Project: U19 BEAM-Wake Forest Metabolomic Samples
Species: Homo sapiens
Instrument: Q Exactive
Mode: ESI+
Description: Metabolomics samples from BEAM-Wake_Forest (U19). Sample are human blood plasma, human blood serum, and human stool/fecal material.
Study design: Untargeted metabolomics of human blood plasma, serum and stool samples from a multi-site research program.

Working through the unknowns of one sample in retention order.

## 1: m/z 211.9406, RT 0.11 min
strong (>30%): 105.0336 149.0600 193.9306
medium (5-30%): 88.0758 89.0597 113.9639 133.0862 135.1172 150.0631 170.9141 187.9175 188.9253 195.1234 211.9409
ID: Reads as inorganic or metal-containing ion. A better scan would help confirm this. Estimated probability 0.78.

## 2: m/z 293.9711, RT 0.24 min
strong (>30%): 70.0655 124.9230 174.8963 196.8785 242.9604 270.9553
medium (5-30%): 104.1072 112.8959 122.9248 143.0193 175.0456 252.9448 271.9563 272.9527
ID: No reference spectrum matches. Formula: undetermined. By mass alone: 70.0655 C4H8N+. Commonly read as 70.0655 (proline immonium), though other structures fit.

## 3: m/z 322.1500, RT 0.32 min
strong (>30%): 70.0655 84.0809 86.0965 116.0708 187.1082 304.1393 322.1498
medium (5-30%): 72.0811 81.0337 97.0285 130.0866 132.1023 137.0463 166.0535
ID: Likely formula C13H23NO8 ([M+H]+, ion C13H24NO8+). A better scan would help confirm this. Estimated probability 0.88.
Assigned peaks: 70.0655 C4H8N+; 72.0811 C4H10N+; 81.0337 C5H5O+; 84.0809 C5H10N+; 86.0965 C5H12N+; 97.0285 C5H5O2+; 116.0708 C5H10NO2+; 130.0866 C6H12NO2+; 132.1023 C6H14NO2+; 304.1393 C13H22NO7+ (H2O lost); 322.1498 precursor

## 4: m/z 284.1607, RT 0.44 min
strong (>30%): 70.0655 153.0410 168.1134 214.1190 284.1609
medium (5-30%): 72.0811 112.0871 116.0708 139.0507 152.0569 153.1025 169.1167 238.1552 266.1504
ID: Likely formula C13H21N3O4 ([M+H]+, ion C13H22N3O4+). Estimated probability 0.80.
Assigned peaks: 70.0655 C4H8N+; 72.0811 C4H10N+; 112.0871 C5H10N3+; 116.0708 C5H10NO2+; 139.0507 C6H7N2O2+; 153.1025 C8H13N2O+; 168.1134 C8H14N3O+; 214.1190 C9H16N3O3+ (C4H6O lost); 238.1552 C12H20N3O2+ (CH2O2 lost); 266.1504 C13H20N3O3+ (H2O lost); 284.1609 precursor

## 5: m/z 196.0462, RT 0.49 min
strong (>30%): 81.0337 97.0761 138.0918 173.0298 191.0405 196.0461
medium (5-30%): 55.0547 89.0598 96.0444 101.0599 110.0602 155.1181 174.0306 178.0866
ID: Tentative composition C6H14NO2S2+. A better scan would help confirm this. Much of the strong signal is not assigned to this ion.

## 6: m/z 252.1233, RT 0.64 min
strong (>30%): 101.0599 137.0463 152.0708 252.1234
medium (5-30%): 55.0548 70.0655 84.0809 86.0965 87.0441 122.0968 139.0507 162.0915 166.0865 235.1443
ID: Likely formula C13H17NO4 ([M+H]+, ion C13H18NO4+). Estimated probability 0.71.
Assigned peaks: 55.0548 C4H7+; 70.0655 C4H8N+; 84.0809 C5H10N+; 86.0965 C5H12N+; 87.0441 C4H7O2+; 101.0599 C5H9O2+; 122.0968 C8H12N+; 152.0708 C8H10NO2+; 162.0915 C10H12NO+ (C3H6O3 lost); 166.0865 C9H12NO2+ (C4H6O2 lost); 252.1234 precursor

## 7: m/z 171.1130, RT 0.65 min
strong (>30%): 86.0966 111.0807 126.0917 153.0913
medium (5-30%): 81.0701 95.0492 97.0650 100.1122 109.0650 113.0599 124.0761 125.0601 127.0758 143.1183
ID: Likely formula C8H14N2O2 ([M+H]+, ion C8H15N2O2+). Estimated probability 0.84.
Possible structures for C8H14N2O2 [M+H]+ (probability): 2-methyl-5-propan-2-yl-2,5-dihydropyrazine-3,6-diol, CC1N=C(O)C(C(C)C)N=C1O (5%); 3-(2-methylpropyl)piperazine-2,5-dione, CC(C)CC1NC(=O)CNC1=O (4%); 5,5-diethyl-1,3-diazinane-4,6-dione, CCC1(CC)C(=O)NCNC1=O (3%); other (88%)
Assigned peaks: 81.0701 C6H9+ (C2H6N2O2 lost); 86.0966 C5H12N+ (C3H3NO2 lost); 95.0492 C6H7O+ (C2H8N2O lost); 97.0650 C6H9O+ (C2H6N2O lost); 100.1122 C6H14N+ (C2HNO2 lost); 109.0650 C7H9O+ (CH6N2O lost); 111.0807 C7H11O+ (CH4N2O lost); 113.0599 C6H9O2+ (C2H6N2 lost); 124.0761 C7H10NO+ (CH5NO lost); 125.0601 C7H9O2+ (CH6N2 lost); 126.0917 C7H12NO+ (CH3NO lost); 127.0758 C7H11O2+ (CH4N2 lost); 143.1183 C7H15N2O+ (CO lost)

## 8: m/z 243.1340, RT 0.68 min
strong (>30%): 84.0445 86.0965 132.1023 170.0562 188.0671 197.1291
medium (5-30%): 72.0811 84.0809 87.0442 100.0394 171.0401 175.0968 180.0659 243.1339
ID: Likely formula C11H18N2O4 ([M+H]+, ion C11H19N2O4+). A better scan would help confirm this. Estimated probability 0.82.
Assigned peaks: 72.0811 C4H10N+; 84.0445 C4H6NO+; 84.0809 C5H10N+; 86.0965 C5H12N+; 87.0442 C4H7O2+; 100.0394 C4H6NO2+; 132.1023 C6H14NO2+; 171.0401 C6H7N2O4+ (C5H12 lost); 175.0968 C8H15O4+ (C3H4N2 lost); 180.0659 C9H10NO3+ (C2H9NO lost); 197.1291 C10H17N2O2+ (CH2O2 lost); 243.1339 precursor

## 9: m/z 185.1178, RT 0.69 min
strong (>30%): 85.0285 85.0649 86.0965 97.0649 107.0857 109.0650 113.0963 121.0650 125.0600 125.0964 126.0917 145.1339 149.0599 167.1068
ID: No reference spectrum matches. Formula: undetermined. Precursor loses H2O to 167.1068, C2H4O2 to 125.0964. By mass alone: 126.0917 C7H12NO+, 125.0964 C8H13O+, 125.0600 C7H9O2+, 113.0963 C7H13O+, 109.0650 C7H9O+, 107.0857 C8H11+, 97.0649 C6H9O+, 85.0649 C5H9O+, 85.0285 C4H5O2+.

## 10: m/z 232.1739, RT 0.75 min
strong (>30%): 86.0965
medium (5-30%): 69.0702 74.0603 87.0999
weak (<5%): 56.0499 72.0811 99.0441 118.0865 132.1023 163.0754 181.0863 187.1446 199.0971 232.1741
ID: [M+H]+ of C11H22N2O3; a weak lead is H-Ile-Val-OH, CCC(C)C(N)C(=O)NC(C(=O)O)C(C)C or something close to it. Class: Carboxylic acids and derivatives. What was isolated is the M+1 isotope of that ion. Estimated probability 0.54.

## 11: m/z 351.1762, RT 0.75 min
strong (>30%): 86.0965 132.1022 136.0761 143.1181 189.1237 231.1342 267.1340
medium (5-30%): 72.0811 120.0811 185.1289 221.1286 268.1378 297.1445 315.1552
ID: Tentative composition C14H27N2O8+. Estimated probability 0.74.
Assigned peaks: 72.0811 C4H10N+; 86.0965 C5H12N+; 120.0811 C8H10N+; 132.1022 C6H14NO2+; 136.0761 C8H10NO+; 143.1181 C7H15N2O+; 185.1289 C9H17N2O2+; 189.1237 C8H17N2O3+; 221.1286 C12H17N2O2+; 231.1342 C10H19N2O4+; 267.1340 C13H19N2O4+ (CH8O4 lost); 297.1445 C14H21N2O5+ (3 H2O lost); 315.1552 C14H23N2O6+ (2 H2O lost)

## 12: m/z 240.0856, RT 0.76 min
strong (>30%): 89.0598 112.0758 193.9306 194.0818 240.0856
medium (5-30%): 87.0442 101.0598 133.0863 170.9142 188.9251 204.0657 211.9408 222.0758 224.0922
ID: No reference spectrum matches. Formula: undetermined. Precursor loses H2O to 222.0758, 2 H2O to 204.0657. By mass alone: 133.0863 C6H13O3+, 112.0758 C6H10NO+, 101.0598 C5H9O2+, 89.0598 C4H9O2+, 87.0442 C4H7O2+. Commonly read as 133.0863 (polyethylene glycol unit), 89.0598 (polyethylene glycol unit), though other structures fit.

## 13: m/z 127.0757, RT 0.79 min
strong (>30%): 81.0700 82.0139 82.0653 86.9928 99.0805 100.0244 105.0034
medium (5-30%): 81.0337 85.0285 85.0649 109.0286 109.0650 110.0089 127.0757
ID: Likely formula C7H10O2 ([M+H]+, ion C7H11O2+).

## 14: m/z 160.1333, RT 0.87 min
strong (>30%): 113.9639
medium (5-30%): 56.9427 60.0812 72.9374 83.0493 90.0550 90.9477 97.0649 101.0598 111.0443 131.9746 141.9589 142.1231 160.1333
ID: Tentative composition C8H18NO2+. Much of the strong signal is not assigned to this ion.

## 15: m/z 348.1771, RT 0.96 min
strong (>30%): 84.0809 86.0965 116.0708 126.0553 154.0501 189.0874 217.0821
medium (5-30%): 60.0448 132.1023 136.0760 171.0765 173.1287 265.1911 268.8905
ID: [M+H]+ of C14H25N3O7; a weak lead is Ser-Glu-Ile, CCC(C)C(NC(=O)C(CCC(=O)O)NC(=O)C(N)CO)C(=O)O or something close to it. Estimated probability 0.51.
Possible structures for C14H25N3O7 [M+H]+ (probability): Ser-Glu-Leu, CC(C)CC(NC(=O)C(CCC(=O)O)NC(=O)C(N)CO)C(=O)O (24%); Ser-Glu-Ile, CCC(C)C(NC(=O)C(CCC(=O)O)NC(=O)C(N)CO)C(=O)O (7%); other (69%)
Assigned peaks: 60.0448 C2H6NO+; 84.0809 C5H10N+; 86.0965 C5H12N+; 116.0708 C5H10NO2+; 126.0553 C6H8NO2+; 132.1023 C6H14NO2+; 136.0760 C8H10NO+; 154.0501 C7H8NO3+; 171.0765 C7H11N2O3+; 173.1287 C8H17N2O2+; 189.0874 C7H13N2O4+; 217.0821 C8H13N2O5+

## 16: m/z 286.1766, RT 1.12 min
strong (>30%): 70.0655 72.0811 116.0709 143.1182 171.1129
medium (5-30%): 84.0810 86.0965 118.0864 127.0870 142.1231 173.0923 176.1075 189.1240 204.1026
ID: Likely formula C13H23N3O4 ([M+H]+, ion C13H24N3O4+). Class: Carboxylic acids and derivatives. Estimated probability 0.82.
Possible structures for C13H23N3O4 [M+H]+ (probability): Val-Ala-Pro, CC(NC(=O)C(N)C(C)C)C(=O)N1CCCC1C(=O)O (13%); CC(C)CC(N)C(=O)NCC(=O)N1CCCC1C(=O)O (13%); Gly-Leu-Pro, CC(C)CC(NC(=O)CN)C(=O)N1CCCC1C(=O)O (10%); Ala-Val-Pro, CC(N)C(=O)NC(C(=O)N1CCCC1C(=O)O)C(C)C (10%); other (54%)
Assigned peaks: 70.0655 C4H8N+; 72.0811 C4H10N+; 84.0810 C5H10N+; 86.0965 C5H12N+; 116.0709 C5H10NO2+; 118.0864 C5H12NO2+; 127.0870 C6H11N2O+; 142.1231 C8H16NO+; 143.1182 C7H15N2O+; 171.1129 C8H15N2O2+; 173.0923 C7H13N2O3+; 176.1075 C11H14NO+; 189.1240 C8H17N2O3+ (C5H7NO lost); 204.1026 C12H14NO2+ (CH10N2O2 lost)

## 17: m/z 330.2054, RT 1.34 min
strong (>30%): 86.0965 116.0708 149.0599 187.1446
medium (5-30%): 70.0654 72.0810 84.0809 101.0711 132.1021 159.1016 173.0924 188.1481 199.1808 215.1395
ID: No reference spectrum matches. Formula: undetermined. By mass alone: 159.1016 C8H15O3+, 132.1021 C6H14NO2+, 116.0708 C5H10NO2+, 101.0711 C4H9N2O+, 86.0965 C5H12N+, 84.0809 C5H10N+, 72.0810 C4H10N+, 70.0654 C4H8N+. Commonly read as 86.0965 (leucine or isoleucine immonium), 84.0809 (lysine or pipecolate immonium), 70.0654 (proline immonium), though other structures fit.

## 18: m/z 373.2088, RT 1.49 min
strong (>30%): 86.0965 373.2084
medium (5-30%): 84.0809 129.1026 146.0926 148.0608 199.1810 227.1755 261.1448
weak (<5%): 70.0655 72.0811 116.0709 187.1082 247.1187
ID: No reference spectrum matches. Tentative formulas, best first: C16H29N4O6+ (score 0.78, explains 100%). The first would be C16H28N4O6 as [M+H]+. If C16H29N4O6+: fragments: 261.1448 C11H21N2O5+, 227.1755 C12H23N2O2+, 199.1810 C11H23N2O+, 148.0608 C5H10NO4+, 146.0926 C5H12N3O2+, 129.1026 C6H13N2O+, 116.0709 C5H10NO2+, 86.0965 C5H12N+, 84.0809 C5H10N+, 72.0811 C4H10N+, 70.0655 C4H8N+.

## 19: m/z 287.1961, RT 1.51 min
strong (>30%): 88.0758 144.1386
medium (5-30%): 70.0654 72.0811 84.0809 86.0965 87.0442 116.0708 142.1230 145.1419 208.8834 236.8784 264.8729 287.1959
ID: Likely formula C14H26N2O4 ([M+H]+, ion C14H27N2O4+). Class: Carboxylic acids and derivatives. Estimated probability 0.80.
Assigned peaks: 70.0654 C4H8N+; 72.0811 C4H10N+; 84.0809 C5H10N+; 86.0965 C5H12N+; 87.0442 C4H7O2+; 88.0758 C4H10NO+; 116.0708 C5H10NO2+; 142.1230 C8H16NO+; 144.1386 C8H18NO+; 287.1959 precursor

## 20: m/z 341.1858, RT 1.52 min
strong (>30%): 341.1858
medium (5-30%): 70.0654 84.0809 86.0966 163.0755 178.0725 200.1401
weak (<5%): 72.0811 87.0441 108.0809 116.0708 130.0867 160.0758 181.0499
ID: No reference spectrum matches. Formula: undetermined. By mass alone: 130.0867 C6H12NO2+, 116.0708 C5H10NO2+, 108.0809 C7H10N+, 87.0441 C4H7O2+, 86.0966 C5H12N+, 84.0809 C5H10N+, 72.0811 C4H10N+, 70.0654 C4H8N+. Commonly read as 84.0809 (lysine or pipecolate immonium), 70.0654 (proline immonium), though other structures fit.

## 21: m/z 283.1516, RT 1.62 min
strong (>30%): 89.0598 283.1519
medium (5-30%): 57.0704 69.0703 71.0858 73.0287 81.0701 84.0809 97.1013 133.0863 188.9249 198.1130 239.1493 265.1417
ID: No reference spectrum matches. Formula: undetermined. Precursor loses H2O to 265.1417. By mass alone: 133.0863 C6H13O3+, 97.1013 C7H13+, 89.0598 C4H9O2+, 84.0809 C5H10N+, 81.0701 C6H9+, 73.0287 C3H5O2+, 71.0858 C5H11+, 69.0703 C5H9+, 57.0704 C4H9+. Commonly read as 133.0863 (polyethylene glycol unit), 89.0598 (polyethylene glycol unit), 84.0809 (lysine or pipecolate immonium), though other structures fit.

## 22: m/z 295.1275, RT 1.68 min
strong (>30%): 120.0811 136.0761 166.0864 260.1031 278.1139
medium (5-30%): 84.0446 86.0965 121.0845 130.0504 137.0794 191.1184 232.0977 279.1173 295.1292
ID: [M+H]+ of C14H18N2O5; a weak lead is Glutamylphenylalanine, NC(CCC(=O)NC(Cc1ccccc1)C(=O)O)C(=O)O or something close to it. Estimated probability 0.57.
Possible structures for C14H18N2O5 [M+H]+ (probability): Glutamylphenylalanine, NC(CCC(=O)NC(Cc1ccccc1)C(=O)O)C(=O)O (18%); other (82%)
Assigned peaks: 84.0446 C4H6NO+; 86.0965 C5H12N+; 120.0811 C8H10N+; 130.0504 C5H8NO3+; 136.0761 C8H10NO+; 166.0864 C9H12NO2+; 191.1184 C11H15N2O+; 232.0977 C13H14NO3+ (CH5NO2 lost); 295.1292 precursor

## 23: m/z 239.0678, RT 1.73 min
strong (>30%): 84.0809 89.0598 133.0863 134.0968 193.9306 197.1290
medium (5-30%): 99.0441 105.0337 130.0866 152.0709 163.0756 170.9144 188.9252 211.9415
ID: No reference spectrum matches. Formula: undetermined. By mass alone: 152.0709 C8H10NO2+, 134.0968 C9H12N+, 133.0863 C6H13O3+, 99.0441 C5H7O2+, 89.0598 C4H9O2+, 84.0809 C5H10N+. Commonly read as 133.0863 (polyethylene glycol unit), 89.0598 (polyethylene glycol unit), 84.0809 (lysine or pipecolate immonium), though other structures fit.

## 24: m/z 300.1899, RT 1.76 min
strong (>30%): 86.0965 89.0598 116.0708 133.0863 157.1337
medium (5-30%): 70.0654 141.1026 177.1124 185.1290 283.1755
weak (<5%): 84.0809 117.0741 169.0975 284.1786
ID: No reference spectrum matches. Formula: undetermined. By mass alone: 157.1337 C8H17N2O+, 133.0863 C6H13O3+, 116.0708 C5H10NO2+, 89.0598 C4H9O2+, 86.0965 C5H12N+, 70.0654 C4H8N+. Commonly read as 133.0863 (polyethylene glycol unit), 89.0598 (polyethylene glycol unit), 86.0965 (leucine or isoleucine immonium), though other structures fit.

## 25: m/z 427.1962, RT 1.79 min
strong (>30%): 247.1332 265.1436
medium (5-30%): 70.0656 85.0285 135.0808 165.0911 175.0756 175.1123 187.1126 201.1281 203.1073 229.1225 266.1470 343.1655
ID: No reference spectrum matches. Formula: undetermined. Precursor loses C6H10O5 to 265.1436, C6H12O6 to 247.1332. By mass alone: 135.0808 C9H11O+, 85.0285 C4H5O2+, 70.0656 C4H8N+. Commonly read as 70.0656 (proline immonium), though other structures fit.

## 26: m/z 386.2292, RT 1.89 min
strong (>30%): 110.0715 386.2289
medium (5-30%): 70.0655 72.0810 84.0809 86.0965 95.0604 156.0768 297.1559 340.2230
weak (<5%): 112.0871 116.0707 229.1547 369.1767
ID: Tentative composition C18H32N3O6+. Class: Carboxylic acids and derivatives. Estimated probability 0.89.
Assigned peaks: 70.0655 C4H8N+; 72.0810 C4H10N+; 84.0809 C5H10N+; 86.0965 C5H12N+; 95.0604 C5H7N2+; 110.0715 C5H8N3+; 112.0871 C5H10N3+; 116.0707 C5H10NO2+; 156.0768 C6H10N3O2+; 229.1547 C11H21N2O3+; 340.2230 C17H30N3O4+ (CH2O2 lost); 386.2289 precursor

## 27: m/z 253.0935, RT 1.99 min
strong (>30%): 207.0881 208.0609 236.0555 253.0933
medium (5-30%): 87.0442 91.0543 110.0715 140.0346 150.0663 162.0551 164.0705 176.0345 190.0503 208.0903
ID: Likely formula C10H12N4O4 ([M+H]+, ion C10H13N4O4+).

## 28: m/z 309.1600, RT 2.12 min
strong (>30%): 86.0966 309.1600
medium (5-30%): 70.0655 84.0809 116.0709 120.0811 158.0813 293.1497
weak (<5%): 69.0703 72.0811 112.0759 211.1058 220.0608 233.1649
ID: Tentative composition C19H21N2O2+. Estimated probability 0.61.
Assigned peaks: 69.0703 C5H9+; 70.0655 C4H8N+; 72.0811 C4H10N+; 84.0809 C5H10N+; 86.0966 C5H12N+; 112.0759 C6H10NO+; 116.0709 C5H10NO2+; 120.0811 C8H10N+; 309.1600 precursor

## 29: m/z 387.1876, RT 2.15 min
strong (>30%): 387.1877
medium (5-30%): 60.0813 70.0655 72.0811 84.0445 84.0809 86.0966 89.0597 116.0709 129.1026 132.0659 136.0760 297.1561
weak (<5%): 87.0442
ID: Tentative composition C16H27N4O7+. Estimated probability 0.81.
Assigned peaks: 60.0813 C3H10N+; 70.0655 C4H8N+; 72.0811 C4H10N+; 84.0445 C4H6NO+; 84.0809 C5H10N+; 86.0966 C5H12N+; 87.0442 C4H7O2+; 89.0597 C4H9O2+; 116.0709 C5H10NO2+; 129.1026 C6H13N2O+; 132.0659 C5H10NO3+; 136.0760 C8H10NO+; 297.1561 C13H21N4O4+ (C3H6O3 lost); 387.1877 precursor
